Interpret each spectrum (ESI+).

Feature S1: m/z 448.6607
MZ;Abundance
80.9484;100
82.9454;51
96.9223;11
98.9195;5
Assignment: Likely inorganic or metal-containing ion. Confidence 0.80. Observed at 40 s.

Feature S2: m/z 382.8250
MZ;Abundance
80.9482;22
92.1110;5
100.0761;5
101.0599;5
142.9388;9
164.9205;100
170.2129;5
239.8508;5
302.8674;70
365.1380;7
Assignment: Likely inorganic or metal-containing ion. Confidence 0.80. Observed at 49 s.

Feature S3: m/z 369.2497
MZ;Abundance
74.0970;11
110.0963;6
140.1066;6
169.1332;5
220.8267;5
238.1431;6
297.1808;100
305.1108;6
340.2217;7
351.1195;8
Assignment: Low-mass fragments fit 110.0963 C7H12N+, 74.0970 C4H12N+. Ranked ion formulas (unconfirmed): C18H33N4O4+, score 0.15. Observed at 73 s.

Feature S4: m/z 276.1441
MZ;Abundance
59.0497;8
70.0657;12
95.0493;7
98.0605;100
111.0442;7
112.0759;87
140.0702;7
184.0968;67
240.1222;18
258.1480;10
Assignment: Likely formula C12H21NO6 ([M+H]+, ion C12H22NO6+). Confidence 0.84. Observed at 115 s.
Peak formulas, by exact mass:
184.0968 C9H14NO3+ loss of C3H8O3
140.0702 C7H10NO2+
112.0759 C6H10NO+
111.0442 C6H7O2+
98.0605 C5H8NO+
95.0493 C6H7O+
70.0657 C4H8N+
59.0497 C3H7O+

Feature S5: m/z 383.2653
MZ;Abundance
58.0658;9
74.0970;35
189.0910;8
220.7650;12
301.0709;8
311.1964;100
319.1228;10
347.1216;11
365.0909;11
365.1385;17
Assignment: Ion formula probably C19H35N4O4+. Another ion of the same compound would help confirm this. Confidence 0.58. Observed at 119 s.
Peak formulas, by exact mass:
311.1964 C16H27N2O4+ loss of C3H8N2
189.0910 C12H13O2+
74.0970 C4H12N+
58.0658 C3H8N+

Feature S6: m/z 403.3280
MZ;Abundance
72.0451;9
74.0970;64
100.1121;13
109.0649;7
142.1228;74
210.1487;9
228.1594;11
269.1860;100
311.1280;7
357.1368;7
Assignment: Low-mass fragments fit 142.1228 C8H16NO+, 109.0649 C7H9O+, 100.1121 C6H14N+, 74.0970 C4H12N+. Observed at 186 s.

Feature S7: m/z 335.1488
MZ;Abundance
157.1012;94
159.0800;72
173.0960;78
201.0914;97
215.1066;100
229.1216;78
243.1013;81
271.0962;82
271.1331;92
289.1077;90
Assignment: Likely formula C18H22O6 ([M+H]+, ion C18H23O6+). Confidence 0.84. Observed at 214 s.
Peak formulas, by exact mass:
289.1077 C16H17O5+ loss of C2H6O
271.1331 C17H19O3+ loss of CH2O2 + H2O
271.0962 C16H15O4+ loss of C2H8O2
243.1013 C15H15O3+ loss of C3H8O3
215.1066 C14H15O2+
201.0914 C13H13O2+
173.0960 C12H13O+
159.0800 C11H11O+
157.1012 C12H13+

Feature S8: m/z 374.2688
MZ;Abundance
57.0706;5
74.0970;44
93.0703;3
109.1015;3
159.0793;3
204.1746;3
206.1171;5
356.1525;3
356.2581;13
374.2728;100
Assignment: Precursor loses H2O to 356.2581. Low-mass fragments fit 109.1015 C8H13+, 93.0703 C7H9+, 74.0970 C4H12N+. Observed at 269 s.

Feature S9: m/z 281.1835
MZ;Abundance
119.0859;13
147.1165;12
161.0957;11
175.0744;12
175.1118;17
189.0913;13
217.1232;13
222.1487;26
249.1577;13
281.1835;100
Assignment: Ion formula probably C13H26N2NaO3+. Another ion of the same compound would help confirm this. Confidence 0.71. Observed at 279 s.
Peak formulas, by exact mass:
281.1835 C13H26N2NaO3+ precursor
249.1577 C12H22N2NaO2+ loss of CH4O
222.1487 C13H20NO2+ loss of H6NNaO
175.1118 C12H15O+
161.0957 C11H13O+
147.1165 C11H15+
119.0859 C9H11+

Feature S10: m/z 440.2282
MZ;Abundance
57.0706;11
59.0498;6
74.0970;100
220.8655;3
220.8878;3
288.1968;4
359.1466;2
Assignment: Ion formula probably C22H34NO8+. Confidence 0.82. Observed at 325 s.
Peak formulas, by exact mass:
59.0498 C3H7O+
57.0706 C4H9+

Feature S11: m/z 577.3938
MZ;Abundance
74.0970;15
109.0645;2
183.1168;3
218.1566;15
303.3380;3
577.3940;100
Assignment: Likely formula C29H54N4O6 ([M+Na]+, ion C29H54N4NaO6+). Class: Fatty Acyls. Another ion of the same compound would help confirm this. Confidence 0.92. Observed at 363 s.
Peak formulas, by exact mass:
577.3940 C29H54N4NaO6+ precursor
183.1168 C14H15+
109.0645 C7H9O+
74.0970 C4H12N+

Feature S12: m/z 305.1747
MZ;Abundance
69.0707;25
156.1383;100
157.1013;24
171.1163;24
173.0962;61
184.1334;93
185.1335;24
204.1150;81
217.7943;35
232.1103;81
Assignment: The ion is C18H25O4+. Confidence 0.99. Observed at 396 s.
Peak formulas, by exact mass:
232.1103 C14H16O3+•
204.1150 C13H16O2+•
185.1335 C14H17+
173.0962 C12H13O+
171.1163 C13H15+
157.1013 C12H13+
69.0707 C5H9+

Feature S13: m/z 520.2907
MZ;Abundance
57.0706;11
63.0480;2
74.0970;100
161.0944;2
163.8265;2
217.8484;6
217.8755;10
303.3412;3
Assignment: Low-mass fragments fit 74.0970 C4H12N+. Ranked ion formulas (unconfirmed): C28H42NO8+, score 0.26. Observed at 424 s.

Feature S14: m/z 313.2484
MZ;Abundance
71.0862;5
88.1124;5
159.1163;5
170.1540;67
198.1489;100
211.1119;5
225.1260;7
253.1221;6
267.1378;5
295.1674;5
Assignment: Ranked ion formulas (unconfirmed): C17H33N2O3+, score 0.57. If right, neutral C17H32N2O3, [M+H]+. If C17H33N2O3+: assigned ions: 198.1489 C11H20NO2+, 170.1540 C10H20NO+, 159.1163 C12H15+, 88.1124 C5H14N+, 71.0862 C5H11+. Observed at 431 s.

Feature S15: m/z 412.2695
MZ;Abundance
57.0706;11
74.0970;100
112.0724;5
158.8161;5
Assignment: Ion formula probably C22H38NO6+. Another ion of the same compound would help confirm this. Confidence 0.87. Observed at 512 s.
Peak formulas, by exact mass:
74.0970 C4H12N+
57.0706 C4H9+

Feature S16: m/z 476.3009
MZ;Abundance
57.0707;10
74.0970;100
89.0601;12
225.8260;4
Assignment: Ion formula probably C27H42NO6+. A better scan would help confirm this. Confidence 0.69. Observed at 519 s.
Peak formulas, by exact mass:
74.0970 C4H12N+
57.0707 C4H9+

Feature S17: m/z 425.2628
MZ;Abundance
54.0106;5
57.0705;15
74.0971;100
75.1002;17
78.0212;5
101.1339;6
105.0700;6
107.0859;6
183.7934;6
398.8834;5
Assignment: Low-mass fragments fit 107.0859 C8H11+, 105.0700 C8H9+, 74.0971 C4H12N+. Observed at 569 s.

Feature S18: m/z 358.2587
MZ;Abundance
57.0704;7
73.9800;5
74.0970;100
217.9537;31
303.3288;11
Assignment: Ion formula probably C19H36NO5+. Confidence 0.74. Observed at 576 s.
Peak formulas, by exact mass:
74.0970 C4H12N+
57.0704 C4H9+

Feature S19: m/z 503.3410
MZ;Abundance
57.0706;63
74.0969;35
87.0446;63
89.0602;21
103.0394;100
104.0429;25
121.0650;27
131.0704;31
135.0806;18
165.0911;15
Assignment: Low-mass fragments fit 135.0806 C9H11O+, 131.0704 C6H11O3+, 121.0650 C8H9O+, 103.0394 C4H7O3+, 89.0602 C4H9O2+, 87.0446 C4H7O2+, 74.0969 C4H12N+. Possible markers: 89.0602 (polyethylene glycol unit). Observed at 604 s.

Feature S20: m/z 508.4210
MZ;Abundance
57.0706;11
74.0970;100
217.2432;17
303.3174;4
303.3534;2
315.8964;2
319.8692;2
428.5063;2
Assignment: Ion formula probably C27H58NO7+. Another ion of the same compound would help confirm this. Confidence 0.68. Observed at 647 s.
Peak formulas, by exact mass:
74.0970 C4H12N+
57.0706 C4H9+

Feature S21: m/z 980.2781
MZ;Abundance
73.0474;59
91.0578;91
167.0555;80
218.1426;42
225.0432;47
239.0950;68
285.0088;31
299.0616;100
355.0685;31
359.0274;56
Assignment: Likely siloxane background ion. Confidence 0.95. Observed at 690 s.

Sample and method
Source given for the study: environmental samples
Acquired on: Q Exactive
This injection: setting: shipboard incubation experiment; material: seawater dissolved organic matter (PPL extract); method: LC-MS/MS positive mode, Q Exactive
Study: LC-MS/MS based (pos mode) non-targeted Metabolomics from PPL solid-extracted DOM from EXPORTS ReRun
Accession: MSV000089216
